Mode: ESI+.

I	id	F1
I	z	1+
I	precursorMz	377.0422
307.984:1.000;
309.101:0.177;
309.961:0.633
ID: Reads as inorganic or metal-containing ion. This scan alone may not settle the call. (p = 0.78). RT = 3385 s CE 35.

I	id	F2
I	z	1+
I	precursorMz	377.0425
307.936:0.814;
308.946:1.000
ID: Reads as inorganic or metal-containing ion. (p = 0.80). RT = 3387 s CE 35.

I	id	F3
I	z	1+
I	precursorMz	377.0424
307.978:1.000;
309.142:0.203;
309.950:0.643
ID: Reads as inorganic or metal-containing ion. (p = 0.80). RT = 3389 s CE 35.

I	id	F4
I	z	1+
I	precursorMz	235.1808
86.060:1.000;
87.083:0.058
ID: Ion formula probably C14H23N2O+. (p = 0.57). RT = 3390 s CE 35.
Annotated peaks: 86.060: C4H8NO+

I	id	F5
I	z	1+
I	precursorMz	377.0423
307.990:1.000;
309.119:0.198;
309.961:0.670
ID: Reads as inorganic or metal-containing ion. This scan alone may not settle the call. (p = 0.78). RT = 3390 s CE 35.

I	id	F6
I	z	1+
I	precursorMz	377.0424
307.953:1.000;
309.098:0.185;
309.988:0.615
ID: Reads as inorganic or metal-containing ion. This scan alone may not settle the call. (p = 0.78). RT = 3392 s CE 35.

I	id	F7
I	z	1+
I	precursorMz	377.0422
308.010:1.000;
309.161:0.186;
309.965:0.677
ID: Reads as inorganic or metal-containing ion. This scan alone may not settle the call. (p = 0.78). RT = 3394 s CE 35.

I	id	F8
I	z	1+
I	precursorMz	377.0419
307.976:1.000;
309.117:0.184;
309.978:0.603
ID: Reads as inorganic or metal-containing ion. This scan alone may not settle the call. (p = 0.78). RT = 3396 s CE 35.

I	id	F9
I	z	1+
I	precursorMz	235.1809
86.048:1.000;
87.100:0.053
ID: Ion formula probably C14H23N2O+. (p = 0.38). RT = 3397 s CE 35.

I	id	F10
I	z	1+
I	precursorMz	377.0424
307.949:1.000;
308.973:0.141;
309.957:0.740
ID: Reads as inorganic or metal-containing ion. This scan alone may not settle the call. (p = 0.78). RT = 3397 s CE 35.

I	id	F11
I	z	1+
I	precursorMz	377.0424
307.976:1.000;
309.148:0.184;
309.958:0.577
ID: Reads as inorganic or metal-containing ion. (p = 0.80). RT = 3399 s CE 35.

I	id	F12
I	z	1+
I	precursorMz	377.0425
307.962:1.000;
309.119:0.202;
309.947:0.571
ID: Reads as inorganic or metal-containing ion. (p = 0.80). RT = 3401 s CE 35.

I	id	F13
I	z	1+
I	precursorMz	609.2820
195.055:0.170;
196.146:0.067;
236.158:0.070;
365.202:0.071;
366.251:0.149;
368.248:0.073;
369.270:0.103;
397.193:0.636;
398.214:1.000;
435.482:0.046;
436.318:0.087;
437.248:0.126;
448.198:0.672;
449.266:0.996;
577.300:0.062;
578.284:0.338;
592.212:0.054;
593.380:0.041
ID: [M+H]+ of C33H40N2O9; best candidate, uncertain: Reserpine, COC(=O)C1C2CC3c4[nH]c5cc(OC)ccc5c4CCN3CC2CC(OC(=O)c2cc(OC)c(OC)c(OC)c2)C1OC. This scan alone may not settle the call. (p = 0.52). RT = 3401 s CE 35.
Structure candidates for C33H40N2O9 [M+H]+, most likely first: Reserpine, COC(=O)C1C2CC3c4[nH]c5cc(OC)ccc5c4CCN3CC2CC(OC(=O)c2cc(OC)c(OC)c(OC)c2)C1OC, p=0.52; Methoserpidine, COC(=O)C1C2CC3c4[nH]c5ccc(OC)cc5c4CCN3CC2CC(OC(=O)c2cc(OC)c(OC)c(OC)c2)C1OC, p=0.11; something else, p=0.37
Annotated peaks: 195.055: C12H7N2O+; 365.202: C26H25N2+; 448.198: C23H30NO8+

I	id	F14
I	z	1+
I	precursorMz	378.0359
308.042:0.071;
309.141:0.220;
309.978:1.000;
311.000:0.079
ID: Reads as inorganic or metal-containing ion. This scan alone may not settle the call. (p = 0.78). RT = 3402 s CE 35.

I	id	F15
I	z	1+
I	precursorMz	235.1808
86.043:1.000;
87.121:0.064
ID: Ion formula probably C14H23N2O+. Some main peaks are unassigned, so the spectrum may be mixed. RT = 3402 s CE 35.

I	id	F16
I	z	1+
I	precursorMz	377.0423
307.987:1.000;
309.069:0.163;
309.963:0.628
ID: Reads as inorganic or metal-containing ion. (p = 0.80). RT = 3403 s CE 35.

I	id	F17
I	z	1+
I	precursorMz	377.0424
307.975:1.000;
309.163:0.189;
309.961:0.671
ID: Reads as inorganic or metal-containing ion. (p = 0.80). RT = 3404 s CE 35.

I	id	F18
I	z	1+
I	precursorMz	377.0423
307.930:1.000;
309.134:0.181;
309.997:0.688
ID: Reads as inorganic or metal-containing ion. This scan alone may not settle the call. (p = 0.78). RT = 3406 s CE 35.

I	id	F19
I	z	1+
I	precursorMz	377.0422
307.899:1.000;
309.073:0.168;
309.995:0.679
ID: Reads as inorganic or metal-containing ion. This scan alone may not settle the call. (p = 0.78). RT = 3408 s CE 35.

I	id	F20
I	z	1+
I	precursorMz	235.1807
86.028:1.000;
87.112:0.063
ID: Ion formula probably C14H23N2O+. Some main peaks are unassigned, so the spectrum may be mixed. RT = 3409 s CE 35.

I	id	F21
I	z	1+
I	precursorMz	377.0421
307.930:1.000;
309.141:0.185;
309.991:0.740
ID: Reads as inorganic or metal-containing ion. This scan alone may not settle the call. (p = 0.78). RT = 3410 s CE 35.

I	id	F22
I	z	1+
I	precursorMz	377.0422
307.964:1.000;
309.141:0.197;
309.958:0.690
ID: Reads as inorganic or metal-containing ion. (p = 0.80). RT = 3412 s CE 35.

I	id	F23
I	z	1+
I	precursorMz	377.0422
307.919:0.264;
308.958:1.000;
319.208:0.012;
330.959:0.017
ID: Reads as inorganic or metal-containing ion. This scan alone may not settle the call. (p = 0.78). RT = 3414 s CE 35.

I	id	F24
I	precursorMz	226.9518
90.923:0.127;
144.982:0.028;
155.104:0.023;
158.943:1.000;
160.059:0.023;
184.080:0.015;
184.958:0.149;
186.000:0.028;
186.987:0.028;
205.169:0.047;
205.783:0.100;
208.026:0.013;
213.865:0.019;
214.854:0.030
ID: Reads as inorganic or metal-containing ion. (p = 0.65). RT = 3415 s CE 35.

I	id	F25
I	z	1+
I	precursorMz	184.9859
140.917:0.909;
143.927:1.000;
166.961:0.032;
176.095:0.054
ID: Reads as inorganic or metal-containing ion. (p = 0.65). RT = 3418 s CE 35.

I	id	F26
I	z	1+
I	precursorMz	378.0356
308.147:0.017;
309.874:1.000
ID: Reads as inorganic or metal-containing ion. This scan alone may not settle the call. (p = 0.78). RT = 3420 s CE 35.

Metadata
Listed for the study as a whole: Jatropha curcas, blank sample
MS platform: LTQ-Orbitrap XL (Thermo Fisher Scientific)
Run details: tissue: fruit; organism: Jatropha curcas; dev stage: stage 4
Data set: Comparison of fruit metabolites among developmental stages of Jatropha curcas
